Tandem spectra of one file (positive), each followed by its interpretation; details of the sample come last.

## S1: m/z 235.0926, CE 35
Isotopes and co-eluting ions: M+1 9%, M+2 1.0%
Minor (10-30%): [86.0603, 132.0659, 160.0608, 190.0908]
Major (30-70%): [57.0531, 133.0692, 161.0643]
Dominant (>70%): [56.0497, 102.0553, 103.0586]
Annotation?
[M+H]+ of C8H14N2O6; best candidate, uncertain: Ethylenediaminetriacetic acid, O=C(O)CNCCN(CC(=O)O)CC(=O)O. It comes off at 881 s.

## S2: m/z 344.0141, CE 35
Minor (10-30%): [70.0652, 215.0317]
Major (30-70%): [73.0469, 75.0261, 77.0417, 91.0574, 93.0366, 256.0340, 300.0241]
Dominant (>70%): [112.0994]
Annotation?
Mass differences fit CO2 to 300.0241. Low-mass fragments fit 70.0652 C4H8N+. Often a marker: 70.0652 (proline immonium); isomers are possible. The spectrum may be mixed. It comes off at 880 s.

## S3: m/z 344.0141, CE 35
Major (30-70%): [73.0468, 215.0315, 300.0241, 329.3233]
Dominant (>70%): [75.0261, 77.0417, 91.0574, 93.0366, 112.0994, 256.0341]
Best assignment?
Mass differences fit CO2 to 300.0241. The spectrum may be mixed. It comes off at 883 s.

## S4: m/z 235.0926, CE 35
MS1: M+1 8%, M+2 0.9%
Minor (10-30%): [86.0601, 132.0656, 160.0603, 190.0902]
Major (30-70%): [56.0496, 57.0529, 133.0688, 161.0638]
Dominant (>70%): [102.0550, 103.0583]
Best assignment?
[M+H]+ of C8H14N2O6; best candidate, uncertain: Ethylenediaminetriacetic acid, O=C(O)CNCCN(CC(=O)O)CC(=O)O. Likely class: Carboxylic acids and derivatives. Estimated probability 0.70. It comes off at 878 s.
Assigned peaks: 160.0603 C6H10NO4+ (loss of C2H5NO2) | 132.0656 C5H10NO3+ | 102.0550 C4H8NO2+ | 86.0601 C4H8NO+ | 56.0496 C3H6N+
Candidates for C8H14N2O6 [M+H]+, with the chance of each: Ethylenediaminetriacetic acid, O=C(O)CNCCN(CC(=O)O)CC(=O)O, p=0.70 | other, p=0.30

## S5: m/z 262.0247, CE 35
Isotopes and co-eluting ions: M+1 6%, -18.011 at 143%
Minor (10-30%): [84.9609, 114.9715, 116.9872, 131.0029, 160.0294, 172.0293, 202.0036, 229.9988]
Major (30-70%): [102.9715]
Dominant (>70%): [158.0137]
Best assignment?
Probably not a sample metabolite as such: iron adduct ion, FeC7H14N2O5+. Estimated probability 0.94. It comes off at 880 s.

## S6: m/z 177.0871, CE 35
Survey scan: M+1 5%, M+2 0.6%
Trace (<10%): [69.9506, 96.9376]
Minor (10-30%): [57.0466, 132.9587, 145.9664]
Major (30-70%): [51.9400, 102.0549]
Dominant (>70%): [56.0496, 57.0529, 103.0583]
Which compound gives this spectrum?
[M+H]+ of C6H12N2O4, probably Ethylenediaminediacetic acid, O=C(O)CNCCNCC(=O)O. Some main peaks are unassigned, so the spectrum may be mixed. It comes off at 885 s.

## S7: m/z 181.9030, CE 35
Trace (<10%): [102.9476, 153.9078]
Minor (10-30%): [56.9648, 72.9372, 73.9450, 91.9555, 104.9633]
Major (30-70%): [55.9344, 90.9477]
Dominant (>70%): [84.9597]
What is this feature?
Reads as inorganic or metal-containing ion. Estimated probability 0.80. It comes off at 877 s.

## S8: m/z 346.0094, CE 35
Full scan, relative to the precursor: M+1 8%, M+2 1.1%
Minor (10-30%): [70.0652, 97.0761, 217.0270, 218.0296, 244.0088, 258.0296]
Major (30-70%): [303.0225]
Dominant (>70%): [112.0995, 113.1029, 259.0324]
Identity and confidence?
Low-mass fragments fit 97.0761 C5H9N2+, 70.0652 C4H8N+. Often a marker: 70.0652 (proline immonium); isomers are possible. It comes off at 881 s.

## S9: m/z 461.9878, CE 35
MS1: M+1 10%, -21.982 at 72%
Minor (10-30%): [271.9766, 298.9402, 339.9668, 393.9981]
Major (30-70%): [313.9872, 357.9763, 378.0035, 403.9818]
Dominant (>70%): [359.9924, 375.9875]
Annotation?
Reads as inorganic or metal-containing ion. Estimated probability 0.80. It comes off at 885 s.

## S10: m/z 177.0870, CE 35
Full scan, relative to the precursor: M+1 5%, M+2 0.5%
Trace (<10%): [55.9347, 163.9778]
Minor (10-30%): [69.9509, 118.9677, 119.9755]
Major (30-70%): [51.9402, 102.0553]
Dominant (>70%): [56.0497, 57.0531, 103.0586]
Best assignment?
[M+H]+ of C6H12N2O4, probably Ethylenediaminediacetic acid, O=C(O)CNCCNCC(=O)O. Some main peaks are unassigned, so the spectrum may be mixed. It comes off at 882 s.

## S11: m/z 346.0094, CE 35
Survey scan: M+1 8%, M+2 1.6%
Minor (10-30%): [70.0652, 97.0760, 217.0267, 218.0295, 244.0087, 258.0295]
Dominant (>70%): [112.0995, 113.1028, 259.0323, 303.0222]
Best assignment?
Low-mass fragments fit 97.0760 C5H9N2+, 70.0652 C4H8N+. Often a marker: 70.0652 (proline immonium); isomers are possible. It comes off at 884 s.

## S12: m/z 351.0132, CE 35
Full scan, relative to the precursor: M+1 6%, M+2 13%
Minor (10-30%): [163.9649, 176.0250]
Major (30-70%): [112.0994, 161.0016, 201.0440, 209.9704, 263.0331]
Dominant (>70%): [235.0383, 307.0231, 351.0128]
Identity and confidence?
Formula candidates: C10H11N2O10S+ (84% of fragment height). Mass differences fit CO2 to 307.0231. It comes off at 884 s.

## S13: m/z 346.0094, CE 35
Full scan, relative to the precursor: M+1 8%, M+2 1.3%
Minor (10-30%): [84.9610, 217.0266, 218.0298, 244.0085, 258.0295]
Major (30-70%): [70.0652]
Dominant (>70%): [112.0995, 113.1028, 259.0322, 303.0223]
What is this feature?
Probably not a sample metabolite as such: iron adduct ion, FeC10H14N2O8+. This scan alone may not settle the call. Estimated probability 0.81. It comes off at 878 s.

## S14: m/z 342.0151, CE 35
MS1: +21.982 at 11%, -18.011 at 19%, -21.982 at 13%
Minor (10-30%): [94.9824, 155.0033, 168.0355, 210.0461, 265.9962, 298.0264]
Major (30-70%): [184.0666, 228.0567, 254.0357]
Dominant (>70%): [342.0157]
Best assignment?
Mass differences fit CO2 to 298.0264. It comes off at 887 s.

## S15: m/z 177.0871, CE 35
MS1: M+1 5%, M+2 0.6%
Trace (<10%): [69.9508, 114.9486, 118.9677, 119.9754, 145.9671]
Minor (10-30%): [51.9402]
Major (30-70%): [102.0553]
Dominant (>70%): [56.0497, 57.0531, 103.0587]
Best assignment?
[M+H]+ of C6H12N2O4, probably Ethylenediaminediacetic acid, O=C(O)CNCCNCC(=O)O. Some main peaks are unassigned, so the spectrum may be mixed. It comes off at 879 s.

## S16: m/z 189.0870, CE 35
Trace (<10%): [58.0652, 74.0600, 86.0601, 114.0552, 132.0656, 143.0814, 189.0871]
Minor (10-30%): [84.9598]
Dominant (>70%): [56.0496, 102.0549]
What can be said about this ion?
Ion C7H13N2O4+, likely [M+H]+ of C7H12N2O4; structure open. Likely class: Carboxylic acids and derivatives. Estimated probability 0.85. It comes off at 882 s.
Assigned peaks: 189.0871 precursor | 143.0814 C6H11N2O2+ (loss of CH2O2) | 132.0656 C5H10NO3+ (loss of C2H3NO) | 114.0552 C5H8NO2+ (loss of C2H5NO2) | 102.0549 C4H8NO2+ (loss of C3H5NO2) | 86.0601 C4H8NO+ | 74.0600 C3H8NO+ | 58.0652 C3H8N+ | 56.0496 C3H6N+
Candidates for C7H12N2O4 [M+H]+, with the chance of each: 2-[3-(carboxymethyl)imidazolidin-1-yl]acetic acid, O=C(O)CN1CCN(CC(=O)O)C1, p=0.36 | other, p=0.64

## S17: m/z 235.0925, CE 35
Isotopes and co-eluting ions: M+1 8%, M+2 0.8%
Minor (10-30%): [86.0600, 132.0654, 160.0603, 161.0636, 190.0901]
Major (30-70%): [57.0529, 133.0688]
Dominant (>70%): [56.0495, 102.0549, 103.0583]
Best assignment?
[M+H]+ of C8H14N2O6; best candidate, uncertain: Ethylenediaminetriacetic acid, O=C(O)CNCCN(CC(=O)O)CC(=O)O. Likely class: Carboxylic acids and derivatives. Estimated probability 0.70. It comes off at 887 s.
Assigned peaks: 160.0603 C6H10NO4+ (loss of C2H5NO2) | 132.0654 C5H10NO3+ | 102.0549 C4H8NO2+ | 86.0600 C4H8NO+ | 56.0495 C3H6N+
Candidates for C8H14N2O6 [M+H]+, with the chance of each: Ethylenediaminetriacetic acid, O=C(O)CNCCN(CC(=O)O)CC(=O)O, p=0.70 | other, p=0.30

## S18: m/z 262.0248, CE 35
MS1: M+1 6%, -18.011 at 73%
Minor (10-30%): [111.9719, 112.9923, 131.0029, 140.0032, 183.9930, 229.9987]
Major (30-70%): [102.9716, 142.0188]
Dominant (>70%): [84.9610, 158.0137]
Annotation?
Probably not a sample metabolite as such: iron adduct ion, FeC7H14N2O5+. Estimated probability 0.94. It comes off at 877 s.

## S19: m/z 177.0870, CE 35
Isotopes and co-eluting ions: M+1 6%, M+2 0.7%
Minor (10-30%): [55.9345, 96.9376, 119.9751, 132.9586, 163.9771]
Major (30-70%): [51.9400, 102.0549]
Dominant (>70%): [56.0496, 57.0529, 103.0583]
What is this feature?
[M+H]+ of C6H12N2O4, probably Ethylenediaminediacetic acid, O=C(O)CNCCNCC(=O)O. Some main peaks are unassigned, so the spectrum may be mixed. It comes off at 888 s.

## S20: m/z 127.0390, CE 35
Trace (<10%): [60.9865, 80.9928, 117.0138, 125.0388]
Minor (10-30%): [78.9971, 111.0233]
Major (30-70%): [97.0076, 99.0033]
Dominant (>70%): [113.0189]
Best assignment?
Tentative composition C6H7O3+. Some main peaks are unassigned, so the spectrum may be mixed. The spectrum may be mixed. It comes off at 883 s.

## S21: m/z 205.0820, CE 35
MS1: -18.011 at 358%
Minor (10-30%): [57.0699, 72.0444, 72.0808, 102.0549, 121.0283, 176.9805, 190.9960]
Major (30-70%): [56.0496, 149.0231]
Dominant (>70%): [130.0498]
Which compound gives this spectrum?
Ion C7H13N2O5+, likely [M+H]+ of C7H12N2O5; structure open. Likely class: Carboxylic acids and derivatives. Estimated probability 0.89. It comes off at 887 s.
Assigned peaks: 130.0498 C5H8NO3+ (loss of C2H5NO2) | 102.0549 C4H8NO2+ | 72.0808 C4H10N+ | 72.0444 C3H6NO+ | 57.0699 C4H9+ | 56.0496 C3H6N+
Candidates for C7H12N2O5 [M+H]+, with the chance of each: O=CN(CCNCC(=O)O)CC(=O)O (in silico), p=0.18 | glycyl-glutamate, NCC(=O)NC(CCC(=O)O)C(=O)O, p=0.04 | other, p=0.78

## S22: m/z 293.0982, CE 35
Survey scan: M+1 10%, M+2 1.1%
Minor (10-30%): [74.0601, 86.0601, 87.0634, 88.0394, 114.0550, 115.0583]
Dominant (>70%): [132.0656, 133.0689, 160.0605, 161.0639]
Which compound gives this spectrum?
[M+H]+ of C10H16N2O8, probably EDTA, O=C(O)CN(CCN(CC(=O)O)CC(=O)O)CC(=O)O. Likely class: Carboxylic acids and derivatives. Estimated probability 0.90. It comes off at 886 s.
Assigned peaks: 160.0605 C6H10NO4+ (*CCN(CC(=O)O)CC(=O)O) | 132.0656 C5H10NO3+ | 114.0550 C5H8NO2+ | 88.0394 C3H6NO2+ | 86.0601 C4H8NO+ | 74.0601 C3H8NO+
Candidates for C10H16N2O8 [M+H]+, with the chance of each: EDTA, O=C(O)CN(CCN(CC(=O)O)CC(=O)O)CC(=O)O, p=0.90 | other, p=0.10

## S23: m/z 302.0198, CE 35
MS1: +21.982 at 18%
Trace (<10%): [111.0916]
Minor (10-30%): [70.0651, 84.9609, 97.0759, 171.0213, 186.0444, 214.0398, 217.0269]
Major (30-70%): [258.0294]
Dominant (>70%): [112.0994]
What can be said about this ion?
Probably not a sample metabolite as such: iron adduct ion, FeC9H14N2O6+. Estimated probability 0.76. It comes off at 886 s.

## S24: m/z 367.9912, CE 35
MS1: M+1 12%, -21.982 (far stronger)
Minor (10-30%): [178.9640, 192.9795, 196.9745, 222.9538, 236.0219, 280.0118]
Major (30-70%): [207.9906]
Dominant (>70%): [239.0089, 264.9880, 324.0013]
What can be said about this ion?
Probably not a sample metabolite as such: iron adduct ion, FeC9H14NO11+. Estimated probability 0.84. It comes off at 880 s.

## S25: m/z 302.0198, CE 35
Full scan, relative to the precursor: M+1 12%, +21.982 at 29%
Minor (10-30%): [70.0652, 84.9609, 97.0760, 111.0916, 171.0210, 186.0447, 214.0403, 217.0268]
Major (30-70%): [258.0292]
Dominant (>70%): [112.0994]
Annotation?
Probably not a sample metabolite as such: iron adduct ion, FeC9H14N2O6+. Estimated probability 0.76. It comes off at 883 s.

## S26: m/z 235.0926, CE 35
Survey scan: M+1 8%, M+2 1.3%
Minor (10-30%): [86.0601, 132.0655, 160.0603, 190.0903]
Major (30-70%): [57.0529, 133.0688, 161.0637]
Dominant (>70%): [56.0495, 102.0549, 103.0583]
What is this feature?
[M+H]+ of C8H14N2O6; best candidate, uncertain: Ethylenediaminetriacetic acid, O=C(O)CNCCN(CC(=O)O)CC(=O)O. Likely class: Carboxylic acids and derivatives. Estimated probability 0.70. It comes off at 884 s.
Assigned peaks: 160.0603 C6H10NO4+ (loss of C2H5NO2) | 132.0655 C5H10NO3+ | 102.0549 C4H8NO2+ | 86.0601 C4H8NO+ | 56.0495 C3H6N+
Candidates for C8H14N2O6 [M+H]+, with the chance of each: Ethylenediaminetriacetic acid, O=C(O)CNCCN(CC(=O)O)CC(=O)O, p=0.70 | other, p=0.30

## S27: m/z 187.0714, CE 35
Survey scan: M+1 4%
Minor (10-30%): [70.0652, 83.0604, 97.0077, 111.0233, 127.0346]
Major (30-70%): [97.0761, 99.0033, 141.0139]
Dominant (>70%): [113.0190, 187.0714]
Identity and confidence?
Ion formula C7H11N2O4+; adduct and structure open. This scan alone may not settle the call. Some main peaks are unassigned, so the spectrum may be mixed. It comes off at 876 s.

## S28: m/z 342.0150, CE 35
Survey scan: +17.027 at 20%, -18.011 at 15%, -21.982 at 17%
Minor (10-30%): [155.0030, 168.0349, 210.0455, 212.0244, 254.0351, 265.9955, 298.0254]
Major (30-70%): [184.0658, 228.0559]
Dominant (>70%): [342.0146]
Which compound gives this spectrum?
Mass differences fit CO2 to 298.0254. It comes off at 882 s.

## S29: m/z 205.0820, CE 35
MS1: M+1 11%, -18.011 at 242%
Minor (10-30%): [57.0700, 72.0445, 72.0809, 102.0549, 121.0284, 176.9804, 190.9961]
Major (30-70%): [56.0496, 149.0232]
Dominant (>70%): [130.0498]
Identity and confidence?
Ion C7H13N2O5+, likely [M+H]+ of C7H12N2O5; structure open. Likely class: Carboxylic acids and derivatives. Estimated probability 0.89. It comes off at 885 s.
Assigned peaks: 130.0498 C5H8NO3+ (loss of C2H5NO2) | 102.0549 C4H8NO2+ | 72.0809 C4H10N+ | 72.0445 C3H6NO+ | 57.0700 C4H9+ | 56.0496 C3H6N+
Candidates for C7H12N2O5 [M+H]+, with the chance of each: O=CN(CCNCC(=O)O)CC(=O)O (in silico), p=0.18 | glycyl-glutamate, NCC(=O)NC(CCC(=O)O)C(=O)O, p=0.04 | other, p=0.78

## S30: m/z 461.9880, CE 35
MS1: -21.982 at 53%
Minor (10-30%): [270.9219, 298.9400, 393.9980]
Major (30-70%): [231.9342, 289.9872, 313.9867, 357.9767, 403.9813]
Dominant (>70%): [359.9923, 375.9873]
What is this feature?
Reads as inorganic or metal-containing ion. Estimated probability 0.80. It comes off at 882 s.

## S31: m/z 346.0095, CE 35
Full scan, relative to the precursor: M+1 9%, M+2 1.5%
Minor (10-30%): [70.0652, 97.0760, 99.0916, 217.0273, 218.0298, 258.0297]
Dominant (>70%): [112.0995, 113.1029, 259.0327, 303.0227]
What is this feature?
Low-mass fragments fit 99.0916 C5H11N2+, 97.0760 C5H9N2+, 70.0652 C4H8N+. Often a marker: 70.0652 (proline immonium); isomers are possible. It comes off at 887 s.

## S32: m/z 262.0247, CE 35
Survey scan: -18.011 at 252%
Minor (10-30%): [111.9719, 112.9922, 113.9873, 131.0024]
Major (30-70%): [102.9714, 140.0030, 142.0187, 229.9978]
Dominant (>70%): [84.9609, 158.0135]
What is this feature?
Probably not a sample metabolite as such: iron adduct ion, FeC7H14N2O5+. Estimated probability 0.94. It comes off at 885 s.

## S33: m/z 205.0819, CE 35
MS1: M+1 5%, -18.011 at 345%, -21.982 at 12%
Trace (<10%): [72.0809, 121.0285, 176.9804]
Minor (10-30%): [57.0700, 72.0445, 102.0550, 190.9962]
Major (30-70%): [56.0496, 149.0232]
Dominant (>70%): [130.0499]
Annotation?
Ion C7H13N2O5+, likely [M+H]+ of C7H12N2O5; structure open. Likely class: Carboxylic acids and derivatives. Estimated probability 0.90. It comes off at 881 s.
Assigned peaks: 130.0499 C5H8NO3+ (loss of C2H5NO2) | 102.0550 C4H8NO2+ | 72.0809 C4H10N+ | 72.0445 C3H6NO+ | 57.0700 C4H9+ | 56.0496 C3H6N+
Candidates for C7H12N2O5 [M+H]+, with the chance of each: O=CN(CCNCC(=O)O)CC(=O)O (in silico), p=0.18 | glycyl-glutamate, NCC(=O)NC(CCC(=O)O)C(=O)O, p=0.04 | other, p=0.78

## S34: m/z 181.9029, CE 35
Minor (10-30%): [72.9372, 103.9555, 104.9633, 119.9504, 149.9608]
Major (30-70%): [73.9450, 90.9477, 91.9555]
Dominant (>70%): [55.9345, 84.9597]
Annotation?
Reads as inorganic or metal-containing ion. Estimated probability 0.80. It comes off at 880 s.

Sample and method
Instrument: Thermo Orbitrap ID-X tribrid
This injection: run type: pooled QC; material: Blood (plasma); chromatography: Reversed phase; Thermo Accucore C18 (100 2.1mm, 2.6um)
Dataset: Metabolomics of COVID patients
